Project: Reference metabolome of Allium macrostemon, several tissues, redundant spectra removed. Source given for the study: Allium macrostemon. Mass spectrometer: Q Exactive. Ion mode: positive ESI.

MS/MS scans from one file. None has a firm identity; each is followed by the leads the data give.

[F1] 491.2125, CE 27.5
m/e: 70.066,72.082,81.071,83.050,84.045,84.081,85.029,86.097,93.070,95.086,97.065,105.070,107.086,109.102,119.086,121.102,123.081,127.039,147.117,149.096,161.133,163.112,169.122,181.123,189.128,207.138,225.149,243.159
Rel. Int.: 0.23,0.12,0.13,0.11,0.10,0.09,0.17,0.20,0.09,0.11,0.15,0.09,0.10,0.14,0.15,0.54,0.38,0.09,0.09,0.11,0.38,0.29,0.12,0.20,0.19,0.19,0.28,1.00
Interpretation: Fragments with one fitting formula: 169.122 C10H17O2+, 163.112 C11H15O+, 161.133 C12H17+, 149.096 C10H13O+, 147.117 C11H15+, 127.039 C6H7O3+, 123.081 C8H11O+, 121.102 C9H13+, 119.086 C9H11+, 109.102 C8H13+, 107.086 C8H11+, 105.070 C8H9+, 97.065 C6H9O+, 95.086 C7H11+, 93.070 C7H9+, 84.081 C5H10N+.

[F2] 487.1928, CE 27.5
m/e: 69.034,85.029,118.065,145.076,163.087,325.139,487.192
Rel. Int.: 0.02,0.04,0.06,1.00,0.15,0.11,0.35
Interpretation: Mass differences fit C6H10O5 to 325.139, C12H20O10 to 163.087. Ranked ion formulas (unconfirmed): C21H31N2O11+, score 0.57. Under C21H31N2O11+: assigned ions: 325.139 C15H21N2O6+, 163.087 C9H11N2O+, 145.076 C9H9N2+, 118.065 C8H8N+.

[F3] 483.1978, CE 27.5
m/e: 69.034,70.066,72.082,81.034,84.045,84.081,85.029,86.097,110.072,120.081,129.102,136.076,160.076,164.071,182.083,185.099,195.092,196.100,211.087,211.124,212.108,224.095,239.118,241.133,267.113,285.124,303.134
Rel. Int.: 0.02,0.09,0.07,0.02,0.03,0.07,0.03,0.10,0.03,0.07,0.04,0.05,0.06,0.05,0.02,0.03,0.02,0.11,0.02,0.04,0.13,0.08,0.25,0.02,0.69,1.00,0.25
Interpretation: Ion C22H31N2O10+, likely [M+H]+ of C22H30N2O10; structure open.
Annotated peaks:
- 70.066 C4H8N+
- 72.082 C4H10N+
- 84.081 C5H10N+
- 86.097 C5H12N+
- 120.081 C8H10N+
- 129.102 C6H13N2O+
- 136.076 C8H10NO+
- 160.076 C10H10NO+
- 164.071 C9H10NO2+
- 196.100 C13H12N2+•
- 212.108 C14H14NO+
- 239.118 C15H15N2O+
- 285.124 C16H17N2O3+ loss of C6H14O7
- 303.134 C16H19N2O4+ loss of C6H12O6

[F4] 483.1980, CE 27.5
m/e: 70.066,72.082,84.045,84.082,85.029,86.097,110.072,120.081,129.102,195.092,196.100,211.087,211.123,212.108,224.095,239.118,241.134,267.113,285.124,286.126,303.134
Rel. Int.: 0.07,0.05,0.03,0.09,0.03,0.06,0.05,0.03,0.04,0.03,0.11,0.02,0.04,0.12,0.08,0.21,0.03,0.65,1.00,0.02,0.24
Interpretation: Ion C22H31N2O10+, likely [M+H]+ of C22H30N2O10; structure open.
Annotated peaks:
- 70.066 C4H8N+
- 72.082 C4H10N+
- 84.082 C5H10N+
- 86.097 C5H12N+
- 196.100 C13H12N2+•
- 211.123 C14H15N2+
- 212.108 C14H14NO+
- 239.118 C15H15N2O+
- 285.124 C16H17N2O3+ loss of C6H14O7
- 303.134 C16H19N2O4+ loss of C6H12O6

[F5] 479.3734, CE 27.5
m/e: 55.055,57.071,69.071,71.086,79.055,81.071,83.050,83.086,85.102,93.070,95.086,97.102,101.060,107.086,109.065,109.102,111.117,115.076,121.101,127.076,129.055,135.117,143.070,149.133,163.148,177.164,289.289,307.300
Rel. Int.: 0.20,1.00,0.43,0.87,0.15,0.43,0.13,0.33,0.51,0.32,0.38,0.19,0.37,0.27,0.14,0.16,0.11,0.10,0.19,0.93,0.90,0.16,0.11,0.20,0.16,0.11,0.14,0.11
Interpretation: Fragments with one fitting formula: 163.148 C12H19+, 149.133 C11H17+, 143.070 C7H11O3+, 135.117 C10H15+, 129.055 C6H9O3+, 127.076 C7H11O2+, 121.101 C9H13+, 115.076 C6H11O2+, 111.117 C8H15+, 109.102 C8H13+, 109.065 C7H9O+, 107.086 C8H11+, 101.060 C5H9O2+, 97.102 C7H13+, 93.070 C7H9+.

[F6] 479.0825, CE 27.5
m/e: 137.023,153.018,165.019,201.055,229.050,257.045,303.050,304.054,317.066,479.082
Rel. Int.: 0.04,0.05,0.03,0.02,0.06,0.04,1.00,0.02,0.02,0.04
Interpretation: [M+H]+ of C21H18O13; a weak lead is O=C(O)C1OC(Oc2cc(O)c3c(=O)cc(-c4ccc(O)c(O)c4)oc3c2O)C(O)C(O)C1O or something close to it. Class: Flavonoids.
Annotated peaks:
- 137.023 C7H5O3+
- 153.018 C7H5O4+
- 229.050 C13H9O4+
- 303.050 C15H11O7+ loss of C6H8O6
- 479.082 C21H19O13+ precursor

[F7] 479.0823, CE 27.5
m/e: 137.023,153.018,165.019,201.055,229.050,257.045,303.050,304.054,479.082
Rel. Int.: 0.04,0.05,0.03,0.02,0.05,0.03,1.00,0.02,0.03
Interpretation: [M+H]+ of C21H18O13; a weak lead is O=C(O)C1OC(Oc2cc(O)c3c(=O)cc(-c4ccc(O)c(O)c4)oc3c2O)C(O)C(O)C1O or something close to it. Class: Flavonoids.
Annotated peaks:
- 153.018 C7H5O4+
- 229.050 C13H9O4+
- 303.050 C15H11O7+ loss of C6H8O6
- 479.082 C21H19O13+ precursor

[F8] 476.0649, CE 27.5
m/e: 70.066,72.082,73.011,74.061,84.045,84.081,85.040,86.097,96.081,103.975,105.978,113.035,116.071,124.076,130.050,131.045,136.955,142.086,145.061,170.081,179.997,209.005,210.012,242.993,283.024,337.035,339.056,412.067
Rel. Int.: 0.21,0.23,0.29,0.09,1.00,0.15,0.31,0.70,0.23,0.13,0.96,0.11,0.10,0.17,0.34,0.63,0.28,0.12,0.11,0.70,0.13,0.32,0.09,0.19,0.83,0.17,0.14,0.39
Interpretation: Fragments with one fitting formula: 170.081 C8H12NO3+, 145.061 C5H9N2O3+, 142.086 C7H12NO2+, 130.050 C5H8NO3+, 124.076 C7H10NO+, 116.071 C5H10NO2+, 113.035 C4H5N2O2+, 96.081 C6H10N+.

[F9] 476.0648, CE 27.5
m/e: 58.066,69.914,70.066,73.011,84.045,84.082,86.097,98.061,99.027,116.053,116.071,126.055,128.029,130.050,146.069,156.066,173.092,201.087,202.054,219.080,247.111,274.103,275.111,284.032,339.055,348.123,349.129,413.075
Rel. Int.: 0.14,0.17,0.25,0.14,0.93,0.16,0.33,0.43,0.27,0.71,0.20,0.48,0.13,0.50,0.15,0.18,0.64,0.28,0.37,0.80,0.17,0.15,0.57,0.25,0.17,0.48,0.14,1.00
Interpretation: Fragments with one fitting formula: 173.092 C7H13N2O3+, 156.066 C7H10NO3+, 130.050 C5H8NO3+, 126.055 C6H8NO2+, 116.071 C5H10NO2+, 98.061 C5H8NO+, 86.097 C5H12N+.

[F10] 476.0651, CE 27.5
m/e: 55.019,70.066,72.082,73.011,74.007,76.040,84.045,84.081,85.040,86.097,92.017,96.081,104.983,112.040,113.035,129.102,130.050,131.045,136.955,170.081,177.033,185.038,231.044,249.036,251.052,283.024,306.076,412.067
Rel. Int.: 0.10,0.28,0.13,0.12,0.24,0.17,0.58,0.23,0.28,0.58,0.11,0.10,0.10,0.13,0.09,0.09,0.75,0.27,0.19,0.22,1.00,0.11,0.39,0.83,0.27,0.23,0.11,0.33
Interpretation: Fragments with one fitting formula: 170.081 C8H12NO3+, 130.050 C5H8NO3+, 129.102 C6H13N2O+, 113.035 C4H5N2O2+, 112.040 C5H6NO2+, 96.081 C6H10N+.

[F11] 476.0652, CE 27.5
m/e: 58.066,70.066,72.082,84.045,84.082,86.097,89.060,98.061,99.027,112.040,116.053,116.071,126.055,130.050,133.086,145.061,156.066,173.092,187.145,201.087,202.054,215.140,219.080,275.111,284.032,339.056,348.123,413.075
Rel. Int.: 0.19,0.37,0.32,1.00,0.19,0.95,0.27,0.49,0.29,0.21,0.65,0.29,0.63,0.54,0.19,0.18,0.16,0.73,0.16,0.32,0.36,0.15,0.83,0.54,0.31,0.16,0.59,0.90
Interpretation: Fragments with one fitting formula: 173.092 C7H13N2O3+, 156.066 C7H10NO3+, 145.061 C5H9N2O3+, 133.086 C6H13O3+, 130.050 C5H8NO3+, 126.055 C6H8NO2+, 116.071 C5H10NO2+.

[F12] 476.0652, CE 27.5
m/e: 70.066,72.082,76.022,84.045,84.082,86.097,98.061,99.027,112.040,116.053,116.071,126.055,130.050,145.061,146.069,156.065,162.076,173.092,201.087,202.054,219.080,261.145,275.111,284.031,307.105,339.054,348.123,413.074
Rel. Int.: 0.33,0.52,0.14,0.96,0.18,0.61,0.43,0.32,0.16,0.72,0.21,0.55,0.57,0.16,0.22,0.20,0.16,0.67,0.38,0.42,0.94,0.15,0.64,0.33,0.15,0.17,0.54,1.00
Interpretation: Fragments with one fitting formula: 173.092 C7H13N2O3+, 162.076 C6H12NO4+, 156.065 C7H10NO3+, 145.061 C5H9N2O3+, 130.050 C5H8NO3+, 126.055 C6H8NO2+, 116.071 C5H10NO2+, 112.040 C5H6NO2+, 98.061 C5H8NO+.

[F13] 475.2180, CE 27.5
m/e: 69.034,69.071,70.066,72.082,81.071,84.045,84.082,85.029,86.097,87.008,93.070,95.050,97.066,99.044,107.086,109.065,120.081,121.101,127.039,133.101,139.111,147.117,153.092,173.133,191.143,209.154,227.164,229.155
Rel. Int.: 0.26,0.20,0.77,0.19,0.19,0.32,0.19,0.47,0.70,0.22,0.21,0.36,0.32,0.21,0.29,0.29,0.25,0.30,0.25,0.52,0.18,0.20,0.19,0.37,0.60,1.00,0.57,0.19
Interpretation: Fragments with one fitting formula: 173.133 C13H17+, 153.092 C9H13O2+, 147.117 C11H15+, 133.101 C10H13+, 127.039 C6H7O3+, 121.101 C9H13+, 120.081 C8H10N+, 109.065 C7H9O+, 107.086 C8H11+, 99.044 C5H7O2+, 95.050 C6H7O+, 93.070 C7H9+.

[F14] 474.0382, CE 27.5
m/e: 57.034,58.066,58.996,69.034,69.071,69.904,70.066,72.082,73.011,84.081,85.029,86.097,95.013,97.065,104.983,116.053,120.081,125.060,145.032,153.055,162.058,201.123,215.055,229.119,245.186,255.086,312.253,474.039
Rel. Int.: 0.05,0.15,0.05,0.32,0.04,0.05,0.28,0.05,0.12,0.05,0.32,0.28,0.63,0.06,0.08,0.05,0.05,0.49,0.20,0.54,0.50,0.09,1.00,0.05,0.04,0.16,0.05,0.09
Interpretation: Fragments with one fitting formula: 153.055 C8H9O3+, 125.060 C7H9O2+, 97.065 C6H9O+, 95.013 C5H3O2+.

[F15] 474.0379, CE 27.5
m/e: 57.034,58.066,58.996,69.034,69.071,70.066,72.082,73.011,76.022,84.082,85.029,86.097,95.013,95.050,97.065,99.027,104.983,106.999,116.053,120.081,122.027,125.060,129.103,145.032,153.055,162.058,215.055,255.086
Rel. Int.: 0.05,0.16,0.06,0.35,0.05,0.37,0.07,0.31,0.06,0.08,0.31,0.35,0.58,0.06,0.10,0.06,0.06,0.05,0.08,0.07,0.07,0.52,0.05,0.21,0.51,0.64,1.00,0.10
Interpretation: Fragments with one fitting formula: 153.055 C8H9O3+, 125.060 C7H9O2+, 120.081 C8H10N+, 97.065 C6H9O+, 95.050 C6H7O+.

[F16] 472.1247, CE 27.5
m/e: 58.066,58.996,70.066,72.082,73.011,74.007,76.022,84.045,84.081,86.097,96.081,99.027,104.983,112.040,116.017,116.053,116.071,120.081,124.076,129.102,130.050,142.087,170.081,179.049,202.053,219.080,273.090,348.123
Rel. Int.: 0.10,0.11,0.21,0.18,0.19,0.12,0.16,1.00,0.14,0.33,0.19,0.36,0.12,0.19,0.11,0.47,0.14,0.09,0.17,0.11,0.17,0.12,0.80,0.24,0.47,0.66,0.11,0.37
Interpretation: Fragments with one fitting formula: 170.081 C8H12NO3+, 142.087 C7H12NO2+, 130.050 C5H8NO3+, 129.102 C6H13N2O+, 124.076 C7H10NO+, 120.081 C8H10N+, 116.071 C5H10NO2+, 112.040 C5H6NO2+, 84.081 C5H10N+.

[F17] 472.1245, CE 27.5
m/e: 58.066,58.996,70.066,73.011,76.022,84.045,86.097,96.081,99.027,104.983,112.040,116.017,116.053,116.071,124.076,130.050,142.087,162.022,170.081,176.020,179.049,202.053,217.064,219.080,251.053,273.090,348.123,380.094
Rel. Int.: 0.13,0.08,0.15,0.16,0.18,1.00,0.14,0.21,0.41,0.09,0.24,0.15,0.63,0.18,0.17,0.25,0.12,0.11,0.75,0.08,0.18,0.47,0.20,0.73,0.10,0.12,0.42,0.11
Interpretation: Fragments with one fitting formula: 170.081 C8H12NO3+, 142.087 C7H12NO2+, 130.050 C5H8NO3+, 124.076 C7H10NO+, 116.071 C5H10NO2+, 112.040 C5H6NO2+, 96.081 C6H10N+, 86.097 C5H12N+.

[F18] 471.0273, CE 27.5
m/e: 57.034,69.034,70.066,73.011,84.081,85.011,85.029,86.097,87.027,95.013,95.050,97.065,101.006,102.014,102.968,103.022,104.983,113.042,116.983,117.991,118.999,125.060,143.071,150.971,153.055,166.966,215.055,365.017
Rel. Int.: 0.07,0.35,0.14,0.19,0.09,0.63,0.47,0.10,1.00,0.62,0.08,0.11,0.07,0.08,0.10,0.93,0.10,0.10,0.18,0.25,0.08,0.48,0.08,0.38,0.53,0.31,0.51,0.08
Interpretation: Fragments with one fitting formula: 153.055 C8H9O3+, 143.071 C7H11O3+, 125.060 C7H9O2+, 95.050 C6H7O+, 95.013 C5H3O2+, 84.081 C5H10N+.

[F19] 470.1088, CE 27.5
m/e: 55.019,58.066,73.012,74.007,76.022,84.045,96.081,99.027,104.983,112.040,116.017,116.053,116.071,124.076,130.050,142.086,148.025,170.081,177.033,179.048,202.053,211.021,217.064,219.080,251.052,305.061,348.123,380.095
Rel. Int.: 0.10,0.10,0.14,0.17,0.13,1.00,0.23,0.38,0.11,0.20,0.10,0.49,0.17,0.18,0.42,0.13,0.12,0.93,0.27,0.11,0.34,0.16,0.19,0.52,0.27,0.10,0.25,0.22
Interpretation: Fragments with one fitting formula: 170.081 C8H12NO3+, 142.086 C7H12NO2+, 130.050 C5H8NO3+, 124.076 C7H10NO+, 116.071 C5H10NO2+, 112.040 C5H6NO2+.
